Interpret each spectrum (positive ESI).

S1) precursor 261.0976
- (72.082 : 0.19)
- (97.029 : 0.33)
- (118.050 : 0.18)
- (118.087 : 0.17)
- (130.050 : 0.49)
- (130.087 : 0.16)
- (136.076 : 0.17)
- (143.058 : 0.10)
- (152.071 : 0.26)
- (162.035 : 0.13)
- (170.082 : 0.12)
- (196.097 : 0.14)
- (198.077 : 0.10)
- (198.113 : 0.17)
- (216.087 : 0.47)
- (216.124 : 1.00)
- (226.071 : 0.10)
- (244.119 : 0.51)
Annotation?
Small ions: 152.071 C8H10NO2+, 136.076 C8H10NO+, 130.087 C6H12NO2+, 130.050 C5H8NO3+, 118.087 C5H12NO2+, 118.050 C4H8NO3+, 97.029 C5H5O2+, 72.082 C4H10N+. Possible markers: 136.076 (tyrosine immonium). Retention 180 s.

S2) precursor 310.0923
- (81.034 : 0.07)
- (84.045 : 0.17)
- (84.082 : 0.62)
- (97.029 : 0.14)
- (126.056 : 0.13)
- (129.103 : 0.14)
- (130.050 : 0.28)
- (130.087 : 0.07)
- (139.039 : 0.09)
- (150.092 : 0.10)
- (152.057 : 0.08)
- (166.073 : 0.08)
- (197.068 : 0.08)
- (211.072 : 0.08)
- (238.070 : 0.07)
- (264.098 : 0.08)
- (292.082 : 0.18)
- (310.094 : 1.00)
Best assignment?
Small ions: 150.092 C9H12NO+, 130.087 C6H12NO2+, 130.050 C5H8NO3+, 129.103 C6H13N2O+, 126.056 C6H8NO2+, 97.029 C5H5O2+, 84.082 C5H10N+, 84.045 C4H6NO+, 81.034 C5H5O+. Possible markers: 84.082 (lysine or pipecolate immonium), 84.045 (glutamate or glutamine fragment). Retention 183 s.

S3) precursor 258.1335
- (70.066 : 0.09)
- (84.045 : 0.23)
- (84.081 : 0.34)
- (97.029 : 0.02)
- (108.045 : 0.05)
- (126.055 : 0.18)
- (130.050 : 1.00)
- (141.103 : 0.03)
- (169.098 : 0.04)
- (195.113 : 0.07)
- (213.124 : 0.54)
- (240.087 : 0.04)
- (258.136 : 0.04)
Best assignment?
C12H20NO5+; most likely C12H19NO5 as [M+H]+. No structure assigned. Class: Carboxylic acids and derivatives. (p = 0.83). Retention 183 s.
Ranked candidates for C12H19NO5 [M+H]+: 2-(hept-6-enoylamino)pentanedioic acid, C=CCCCCC(=O)NC(CCC(=O)O)C(=O)O, p=0.09 | CCOC(=O)C1CCC(=O)N1C(=O)OC(C)(C)C, p=0.06 | 2-[[(E)-hept-2-enoyl]amino]pentanedioic acid, CCCCC=CC(=O)NC(CCC(=O)O)C(=O)O, p=0.06 | not listed, p=0.79
Peaks: 70.066 = C4H8N+ (C8H12O5 lost) | 84.045 = C4H6NO+ (C8H14O4 lost) | 84.081 = C5H10N+ (C7H10O5 lost) | 108.045 = C6H6NO+ (C6H14O4 lost) | 126.055 = C6H8NO2+ (C6H12O3 lost) | 130.050 = C5H8NO3+ (C7H12O2 lost) | 258.136 = C12H20NO5+ precursor

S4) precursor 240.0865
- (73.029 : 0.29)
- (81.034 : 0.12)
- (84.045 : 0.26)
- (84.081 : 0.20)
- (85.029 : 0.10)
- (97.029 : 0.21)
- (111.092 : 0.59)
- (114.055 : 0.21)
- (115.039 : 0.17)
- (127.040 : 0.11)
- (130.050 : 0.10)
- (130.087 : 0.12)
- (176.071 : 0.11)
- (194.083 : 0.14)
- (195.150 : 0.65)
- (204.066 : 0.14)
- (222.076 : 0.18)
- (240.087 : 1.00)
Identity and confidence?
Best ion formula, uncertain: C11H14NO5+. (p = 0.77). Retention 189 s.
Peaks: 73.029 = C3H5O2+ (C8H9NO3 lost) | 81.034 = C5H5O+ (C6H9NO4 lost) | 84.045 = C4H6NO+ (C7H8O4 lost) | 84.081 = C5H10N+ (C6H4O5 lost) | 85.029 = C4H5O2+ (C7H9NO3 lost) | 97.029 = C5H5O2+ (C6H9NO3 lost) | 114.055 = C5H8NO2+ (C6H6O3 lost) | 115.039 = C5H7O3+ (C6H7NO2 lost) | 127.040 = C6H7O3+ (C5H7NO2 lost) | 130.050 = C5H8NO3+ (C6H6O2 lost) | 176.071 = C10H10NO2+ (CH2O2 + H2O lost) | 204.066 = C11H10NO3+ (2 H2O lost) | 222.076 = C11H12NO4+ (H2O lost) | 240.087 = C11H14NO5+ precursor

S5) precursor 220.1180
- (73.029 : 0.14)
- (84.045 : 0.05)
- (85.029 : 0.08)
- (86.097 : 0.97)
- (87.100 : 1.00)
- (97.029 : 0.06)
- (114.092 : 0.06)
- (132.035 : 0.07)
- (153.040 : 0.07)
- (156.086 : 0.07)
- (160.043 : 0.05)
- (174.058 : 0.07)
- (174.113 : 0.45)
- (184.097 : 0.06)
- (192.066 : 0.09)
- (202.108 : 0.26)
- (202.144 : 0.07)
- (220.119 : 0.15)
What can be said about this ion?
C9H18NO5+; most likely C9H17NO5 as [M+H]+. No structure assigned. Class: Carboxylic acids and derivatives. (p = 0.91). Retention 189 s.
Peaks: 73.029 = C3H5O2+ (C6H13NO3 lost) | 84.045 = C4H6NO+ (C5H12O4 lost) | 85.029 = C4H5O2+ (C5H13NO3 lost) | 86.097 = C5H12N+ (C4H6O5 lost) | 97.029 = C5H5O2+ (C4H13NO3 lost) | 114.092 = C6H12NO+ (C3H6O4 lost) | 174.113 = C8H16NO3+ (CH2O2 lost) | 184.097 = C9H14NO3+ (2 H2O lost) | 202.108 = C9H16NO4+ (H2O lost) | 220.119 = C9H18NO5+ precursor

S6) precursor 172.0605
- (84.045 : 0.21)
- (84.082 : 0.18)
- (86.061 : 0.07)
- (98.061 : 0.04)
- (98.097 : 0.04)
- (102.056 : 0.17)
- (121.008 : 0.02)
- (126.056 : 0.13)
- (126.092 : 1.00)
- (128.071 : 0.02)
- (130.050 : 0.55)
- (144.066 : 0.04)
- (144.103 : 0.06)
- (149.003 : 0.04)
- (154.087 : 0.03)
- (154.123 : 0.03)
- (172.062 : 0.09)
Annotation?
Ion formula C7H10NO4+; adduct and structure open. This ion alone may not settle the call. (p = 0.98). Retention 191 s.
Peaks: 84.045 = C4H6NO+ (C3H4O3 lost) | 84.082 = C5H10N+ (C2O4 lost) | 86.061 = C4H8NO+ (C3H2O3 lost) | 102.056 = C4H8NO2+ (C3H2O2 lost) | 126.056 = C6H8NO2+ (CH2O2 lost) | 130.050 = C5H8NO3+ (C2H2O lost) | 172.062 = C7H10NO4+ precursor

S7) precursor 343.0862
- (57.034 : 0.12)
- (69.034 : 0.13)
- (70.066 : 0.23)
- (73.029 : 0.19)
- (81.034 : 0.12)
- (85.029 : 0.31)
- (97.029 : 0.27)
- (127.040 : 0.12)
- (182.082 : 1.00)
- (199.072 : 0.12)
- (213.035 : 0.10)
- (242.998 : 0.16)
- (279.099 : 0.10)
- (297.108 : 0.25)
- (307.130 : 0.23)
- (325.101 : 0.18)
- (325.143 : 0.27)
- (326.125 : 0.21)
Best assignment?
Small ions: 127.040 C6H7O3+, 97.029 C5H5O2+, 85.029 C4H5O2+, 81.034 C5H5O+, 73.029 C3H5O2+, 70.066 C4H8N+, 69.034 C4H5O+, 57.034 C3H5O+. Possible markers: 70.066 (proline immonium). Ranked ion formulas (unconfirmed): C16H15N4O3S+ 0.12. Retention 193 s.

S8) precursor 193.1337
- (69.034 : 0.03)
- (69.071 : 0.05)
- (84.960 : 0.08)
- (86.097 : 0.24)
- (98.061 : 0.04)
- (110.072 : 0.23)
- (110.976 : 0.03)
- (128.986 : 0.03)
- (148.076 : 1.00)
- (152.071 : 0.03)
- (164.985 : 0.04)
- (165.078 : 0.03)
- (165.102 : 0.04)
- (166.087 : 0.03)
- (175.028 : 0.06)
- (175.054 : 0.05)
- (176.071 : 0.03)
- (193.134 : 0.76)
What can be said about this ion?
C11H17N2O+; most likely C11H16N2O as [M+H]+. No structure assigned. (p = 0.76). Retention 198 s.
Peaks: 69.071 = C5H9+ (C6H8N2O lost) | 86.097 = C5H12N+ (C6H5NO lost) | 148.076 = C9H10NO+ (C2H7N lost) | 165.102 = C9H13N2O+ (C2H4 lost) | 193.134 = C11H17N2O+ precursor

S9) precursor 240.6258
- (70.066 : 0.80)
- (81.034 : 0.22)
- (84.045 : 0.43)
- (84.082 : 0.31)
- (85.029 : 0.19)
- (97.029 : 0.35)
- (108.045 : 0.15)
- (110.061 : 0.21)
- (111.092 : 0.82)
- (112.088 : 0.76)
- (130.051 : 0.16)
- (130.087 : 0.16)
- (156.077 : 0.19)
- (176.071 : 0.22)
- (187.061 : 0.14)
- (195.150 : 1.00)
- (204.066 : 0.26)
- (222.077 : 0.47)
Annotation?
Unassigned. Retention 198 s.

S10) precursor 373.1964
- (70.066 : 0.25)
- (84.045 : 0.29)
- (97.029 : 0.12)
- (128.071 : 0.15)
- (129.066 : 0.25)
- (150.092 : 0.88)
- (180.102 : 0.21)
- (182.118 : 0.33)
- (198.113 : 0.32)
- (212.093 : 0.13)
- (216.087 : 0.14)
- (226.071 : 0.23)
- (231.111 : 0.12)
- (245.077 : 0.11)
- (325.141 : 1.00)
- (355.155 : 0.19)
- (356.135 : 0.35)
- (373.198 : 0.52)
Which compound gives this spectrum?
Small ions: 150.092 C9H12NO+, 129.066 C5H9N2O2+, 128.071 C6H10NO2+, 97.029 C5H5O2+, 84.045 C4H6NO+, 70.066 C4H8N+. Possible markers: 84.045 (glutamate or glutamine fragment), 70.066 (proline immonium). Retention 199 s.

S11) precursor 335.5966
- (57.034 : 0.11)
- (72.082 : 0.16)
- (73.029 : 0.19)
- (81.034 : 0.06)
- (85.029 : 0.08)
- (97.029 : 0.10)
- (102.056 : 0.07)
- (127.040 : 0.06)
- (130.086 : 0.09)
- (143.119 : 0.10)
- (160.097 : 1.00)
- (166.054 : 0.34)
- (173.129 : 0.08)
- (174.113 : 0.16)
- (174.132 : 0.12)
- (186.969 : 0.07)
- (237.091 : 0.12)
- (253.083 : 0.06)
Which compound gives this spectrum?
Small ions: 130.086 C6H12NO2+, 127.040 C6H7O3+, 102.056 C4H8NO2+, 97.029 C5H5O2+, 85.029 C4H5O2+, 81.034 C5H5O+, 73.029 C3H5O2+, 72.082 C4H10N+. Retention 201 s.

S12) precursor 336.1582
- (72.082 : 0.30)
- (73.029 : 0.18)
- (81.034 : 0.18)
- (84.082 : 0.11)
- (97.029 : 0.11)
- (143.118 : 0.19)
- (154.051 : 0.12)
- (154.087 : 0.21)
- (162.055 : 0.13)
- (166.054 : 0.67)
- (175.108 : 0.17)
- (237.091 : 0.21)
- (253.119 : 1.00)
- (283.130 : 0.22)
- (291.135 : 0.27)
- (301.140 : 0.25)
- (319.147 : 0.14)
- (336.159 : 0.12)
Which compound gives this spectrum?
Small ions: 154.087 C8H12NO2+, 154.051 C7H8NO3+, 143.118 C7H15N2O+, 97.029 C5H5O2+, 84.082 C5H10N+, 81.034 C5H5O+, 73.029 C3H5O2+, 72.082 C4H10N+. Ranked ion formulas (unconfirmed): C13H26N3O5S+ 0.25. Retention 202 s.

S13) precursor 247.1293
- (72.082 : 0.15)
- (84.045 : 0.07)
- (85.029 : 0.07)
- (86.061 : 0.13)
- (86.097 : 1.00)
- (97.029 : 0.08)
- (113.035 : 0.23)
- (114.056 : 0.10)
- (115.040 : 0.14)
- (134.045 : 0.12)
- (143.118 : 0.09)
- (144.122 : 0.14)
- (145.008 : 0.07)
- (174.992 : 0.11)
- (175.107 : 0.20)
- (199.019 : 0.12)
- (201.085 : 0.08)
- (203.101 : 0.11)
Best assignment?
Best ion formula, uncertain: C10H19N2O5+. Class: Carboxylic acids and derivatives. (p = 0.59). Retention 204 s.
Ranked candidates for C10H18N2O5 [M+H]+: Ile-Asp, CCC(C)C(N)C(=O)NC(CC(=O)O)C(=O)O, p=0.13 | Leu-Asp, CC(C)CC(N)C(=O)NC(CC(=O)O)C(=O)O, p=0.06 | not listed, p=0.81
Peaks: 72.082 = C4H10N+ (C6H9NO5 lost) | 84.045 = C4H6NO+ (C6H13NO4 lost) | 85.029 = C4H5O2+ (C6H14N2O3 lost) | 86.061 = C4H8NO+ (C6H11NO4 lost) | 86.097 = C5H12N+ (C5H7NO5 lost) | 97.029 = C5H5O2+ (C5H14N2O3 lost) | 113.035 = C4H5N2O2+ (C6H14O3 lost) | 114.056 = C5H8NO2+ (C5H11NO3 lost) | 115.040 = C5H7O3+ (C5H12N2O2 lost) | 134.045 = C4H8NO4+ (C6H11NO lost) | 143.118 = C7H15N2O+ (C3H4O4 lost)

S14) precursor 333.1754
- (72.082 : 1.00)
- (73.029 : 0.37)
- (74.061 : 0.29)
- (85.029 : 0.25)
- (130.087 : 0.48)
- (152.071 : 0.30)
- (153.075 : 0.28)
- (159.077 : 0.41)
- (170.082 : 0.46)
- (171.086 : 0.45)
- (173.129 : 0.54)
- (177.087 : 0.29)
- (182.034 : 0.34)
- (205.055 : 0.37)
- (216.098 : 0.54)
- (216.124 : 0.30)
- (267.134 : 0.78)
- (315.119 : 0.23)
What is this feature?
Small ions: 173.129 C8H17N2O2+, 159.077 C6H11N2O3+, 152.071 C8H10NO2+, 130.087 C6H12NO2+, 85.029 C4H5O2+, 74.061 C3H8NO+, 73.029 C3H5O2+, 72.082 C4H10N+. Retention 204 s.

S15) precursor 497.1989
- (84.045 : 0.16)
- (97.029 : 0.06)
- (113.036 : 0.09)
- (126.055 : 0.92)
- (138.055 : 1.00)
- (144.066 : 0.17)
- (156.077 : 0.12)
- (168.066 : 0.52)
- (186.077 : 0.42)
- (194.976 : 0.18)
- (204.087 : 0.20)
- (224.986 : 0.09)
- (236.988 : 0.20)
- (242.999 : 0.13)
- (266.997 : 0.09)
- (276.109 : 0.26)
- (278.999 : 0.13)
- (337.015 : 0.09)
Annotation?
[M+H]+ of C19H32N2O13; probably (NAG)(NAM)-None, CC(=O)NC1C(OC2C(CO)OC(O)C(NC(C)=O)C2OC(C)C(=O)O)OC(CO)C(O)C1O or a near isomer. Class: Organooxygen compounds. (p = 0.74). Retention 207 s.
Ranked candidates for C19H32N2O13 [M+H]+: (NAG)(NAM)-None, CC(=O)NC1C(OC2C(CO)OC(O)C(NC(C)=O)C2OC(C)C(=O)O)OC(CO)C(O)C1O, p=0.15 | beta-MurNAc-(1->4)-GlcpNAc, CC(=O)NC1C(O)OC(CO)C(OC2OC(CO)C(O)C(OC(C)C(=O)O)C2NC(C)=O)C1O, p=0.15 | not listed, p=0.70
Peaks: 84.045 = C4H6NO+ | 97.029 = C5H5O2+ | 113.036 = C4H5N2O2+ | 126.055 = C6H8NO2+ | 138.055 = C7H8NO2+ | 144.066 = C6H10NO3+ | 168.066 = C8H10NO3+ | 186.077 = C8H12NO4+ | 204.087 = C8H14NO5+ | 236.988 = C6H5O10+ | 242.999 = C5H7O11+ | 276.109 = C11H18NO7+ | 278.999 = C8H7O11+

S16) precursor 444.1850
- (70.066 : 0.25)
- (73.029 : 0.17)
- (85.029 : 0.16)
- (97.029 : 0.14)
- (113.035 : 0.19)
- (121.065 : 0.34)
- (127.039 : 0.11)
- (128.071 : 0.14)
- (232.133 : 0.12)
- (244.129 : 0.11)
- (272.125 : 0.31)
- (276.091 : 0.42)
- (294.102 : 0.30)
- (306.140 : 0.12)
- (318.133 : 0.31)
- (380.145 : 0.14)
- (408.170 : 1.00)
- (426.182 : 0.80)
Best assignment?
Small ions: 128.071 C6H10NO2+, 127.039 C6H7O3+, 121.065 C8H9O+, 113.035 C4H5N2O2+, 97.029 C5H5O2+, 85.029 C4H5O2+, 73.029 C3H5O2+, 70.066 C4H8N+. Possible markers: 70.066 (proline immonium). Retention 208 s.

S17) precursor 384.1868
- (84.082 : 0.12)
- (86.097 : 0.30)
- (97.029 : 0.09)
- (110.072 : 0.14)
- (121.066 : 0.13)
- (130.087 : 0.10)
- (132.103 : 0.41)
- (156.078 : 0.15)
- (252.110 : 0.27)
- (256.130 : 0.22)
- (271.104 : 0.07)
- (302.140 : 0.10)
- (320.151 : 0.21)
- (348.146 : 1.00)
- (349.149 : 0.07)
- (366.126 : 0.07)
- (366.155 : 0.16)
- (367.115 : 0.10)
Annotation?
Small ions: 156.078 C6H10N3O2+, 132.103 C6H14NO2+, 130.087 C6H12NO2+, 121.066 C8H9O+, 97.029 C5H5O2+, 86.097 C5H12N+, 84.082 C5H10N+. Possible markers: 86.097 (leucine or isoleucine immonium). Ranked ion formulas (unconfirmed): C16H26N5O6+ 0.18. Retention 212 s.

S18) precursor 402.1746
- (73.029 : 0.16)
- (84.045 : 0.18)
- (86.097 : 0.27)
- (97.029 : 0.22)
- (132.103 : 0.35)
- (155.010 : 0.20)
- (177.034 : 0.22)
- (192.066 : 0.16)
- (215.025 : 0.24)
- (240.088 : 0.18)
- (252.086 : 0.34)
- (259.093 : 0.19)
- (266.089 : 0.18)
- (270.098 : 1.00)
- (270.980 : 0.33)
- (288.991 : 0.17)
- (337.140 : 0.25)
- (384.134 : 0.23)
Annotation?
Small ions: 132.103 C6H14NO2+, 97.029 C5H5O2+, 86.097 C5H12N+, 84.045 C4H6NO+, 73.029 C3H5O2+. Possible markers: 86.097 (leucine or isoleucine immonium), 84.045 (glutamate or glutamine fragment). Retention 214 s.

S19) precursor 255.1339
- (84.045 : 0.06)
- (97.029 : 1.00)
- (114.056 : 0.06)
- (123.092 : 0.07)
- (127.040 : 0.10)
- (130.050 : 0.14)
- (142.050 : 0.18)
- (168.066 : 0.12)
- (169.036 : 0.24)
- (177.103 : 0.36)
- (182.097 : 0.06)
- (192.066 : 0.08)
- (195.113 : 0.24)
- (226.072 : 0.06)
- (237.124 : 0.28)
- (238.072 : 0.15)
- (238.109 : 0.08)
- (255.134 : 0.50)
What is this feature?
Ion formula C12H19N2O4+; adduct and structure open. A better scan would help confirm this. (p = 0.92). Retention 215 s.
Peaks: 84.045 = C4H6NO+ (C8H13NO3 lost) | 97.029 = C5H5O2+ (C7H14N2O2 lost) | 114.056 = C5H8NO2+ (C7H11NO2 lost) | 123.092 = C7H11N2+ (C5H8O4 lost) | 127.040 = C6H7O3+ (C6H12N2O lost) | 130.050 = C5H8NO3+ (C7H11NO lost) | 142.050 = C6H8NO3+ (C6H11NO lost) | 168.066 = C8H10NO3+ (C4H9NO lost) | 177.103 = C10H13N2O+ (C2H6O3 lost) | 192.066 = C10H10NO3+ (C2H9NO lost) | 195.113 = C10H15N2O2+ (C2H4O2 lost) | 237.124 = C12H17N2O3+ (H2O lost) | 238.109 = C12H16NO4+ (NH3 lost) | 255.134 = C12H19N2O4+ precursor

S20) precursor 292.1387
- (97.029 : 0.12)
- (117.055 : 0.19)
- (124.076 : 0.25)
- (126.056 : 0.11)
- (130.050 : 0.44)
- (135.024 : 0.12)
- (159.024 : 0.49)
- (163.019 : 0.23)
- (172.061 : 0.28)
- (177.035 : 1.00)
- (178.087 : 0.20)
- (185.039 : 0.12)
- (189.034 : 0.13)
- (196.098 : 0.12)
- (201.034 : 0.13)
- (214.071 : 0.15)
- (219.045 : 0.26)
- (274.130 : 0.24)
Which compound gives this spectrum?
Best ion formula, uncertain: C12H22NO7+. This ion alone may not settle the call. Much of the strong signal is not assigned to this ion. Retention 216 s.

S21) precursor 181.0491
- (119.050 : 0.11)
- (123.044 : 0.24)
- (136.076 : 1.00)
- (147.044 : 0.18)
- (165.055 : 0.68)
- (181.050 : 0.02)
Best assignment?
Ion formula C9H9O4+; adduct and structure open. Retention 218 s.

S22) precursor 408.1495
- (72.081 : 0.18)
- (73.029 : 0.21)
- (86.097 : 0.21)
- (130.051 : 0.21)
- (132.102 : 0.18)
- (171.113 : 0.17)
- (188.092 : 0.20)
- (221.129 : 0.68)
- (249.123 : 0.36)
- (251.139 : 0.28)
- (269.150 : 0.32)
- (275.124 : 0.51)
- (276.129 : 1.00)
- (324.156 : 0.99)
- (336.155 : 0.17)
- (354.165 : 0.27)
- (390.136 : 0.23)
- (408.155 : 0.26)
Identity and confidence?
Small ions: 132.102 C6H14NO2+, 130.051 C5H8NO3+, 86.097 C5H12N+, 73.029 C3H5O2+, 72.081 C4H10N+. Possible markers: 86.097 (leucine or isoleucine immonium). Retention 218 s.

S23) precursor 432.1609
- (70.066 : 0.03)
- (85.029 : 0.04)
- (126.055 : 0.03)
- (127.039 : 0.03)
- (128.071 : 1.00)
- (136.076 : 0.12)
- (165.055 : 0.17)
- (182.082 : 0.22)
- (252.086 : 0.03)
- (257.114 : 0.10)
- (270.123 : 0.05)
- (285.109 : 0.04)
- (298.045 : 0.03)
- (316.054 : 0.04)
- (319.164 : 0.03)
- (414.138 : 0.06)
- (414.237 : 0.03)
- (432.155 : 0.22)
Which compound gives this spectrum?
C17H26N3O10+; most likely C17H25N3O10 as [M+H]+. No structure assigned. (p = 0.71). Retention 222 s.
Peaks: 128.071 = C6H10NO2+ | 136.076 = C8H10NO+ | 165.055 = C9H9O3+ | 182.082 = C9H12NO3+ | 257.114 = C11H17N2O5+ (C6H9NO5 lost) | 285.109 = C12H17N2O6+ (C5H9NO4 lost)

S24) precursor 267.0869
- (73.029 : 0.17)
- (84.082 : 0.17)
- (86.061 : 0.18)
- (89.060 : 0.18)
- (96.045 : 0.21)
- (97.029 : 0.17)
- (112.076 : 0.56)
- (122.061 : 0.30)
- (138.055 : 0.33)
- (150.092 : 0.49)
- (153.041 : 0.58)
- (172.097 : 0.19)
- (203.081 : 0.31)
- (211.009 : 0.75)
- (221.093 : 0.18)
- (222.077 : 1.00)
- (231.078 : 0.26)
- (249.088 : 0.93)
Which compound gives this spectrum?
Small ions: 138.055 C7H8NO2+, 122.061 C7H8NO+, 112.076 C6H10NO+, 97.029 C5H5O2+, 96.045 C5H6NO+, 89.060 C4H9O2+, 86.061 C4H8NO+, 84.082 C5H10N+, 73.029 C3H5O2+. Possible markers: 89.060 (polyethylene glycol unit), 84.082 (lysine or pipecolate immonium). Retention 224 s.

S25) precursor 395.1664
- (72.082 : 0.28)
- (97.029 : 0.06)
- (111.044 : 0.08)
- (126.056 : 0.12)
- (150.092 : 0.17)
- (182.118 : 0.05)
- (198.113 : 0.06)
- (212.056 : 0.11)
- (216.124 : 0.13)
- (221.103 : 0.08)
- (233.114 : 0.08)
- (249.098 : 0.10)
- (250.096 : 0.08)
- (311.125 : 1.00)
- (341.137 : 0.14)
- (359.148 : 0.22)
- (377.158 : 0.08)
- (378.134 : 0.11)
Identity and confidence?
C15H27N2O10+; most likely C15H26N2O10 as [M+H]+. No structure assigned. (p = 0.88). Retention 224 s.
Peaks: 72.082 = C4H10N+ | 97.029 = C5H5O2+ | 111.044 = C6H7O2+ | 126.056 = C6H8NO2+ | 150.092 = C9H12NO+ | 182.118 = C10H16NO2+ | 198.113 = C10H16NO3+ (C5H11NO7 lost) | 212.056 = C9H10NO5+ (C6H17NO5 lost) | 216.124 = C10H18NO4+ (C5H9NO6 lost) | 221.103 = C9H17O6+ (C6H10N2O4 lost) | 233.114 = C9H17N2O5+ (C6H10O5 lost) | 249.098 = C10H17O7+ (C5H10N2O3 lost) | 311.125 = C14H19N2O6+ (CH8O4 lost) | 341.137 = C15H21N2O7+ (3 H2O lost) | 359.148 = C15H23N2O8+ (2 H2O lost) | 377.158 = C15H25N2O9+ (H2O lost)

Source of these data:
Source given for the study: cereal vinegar sediment (food)
Instrument: Q Exactive HF-X
Study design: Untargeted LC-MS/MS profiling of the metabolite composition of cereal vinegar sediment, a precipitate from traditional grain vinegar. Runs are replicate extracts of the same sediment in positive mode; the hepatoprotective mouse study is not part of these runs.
Method: positive mode, HSS T3, Q Exactive HF-X
Extract: 80% methanol
Material: cereal vinegar sediment
Data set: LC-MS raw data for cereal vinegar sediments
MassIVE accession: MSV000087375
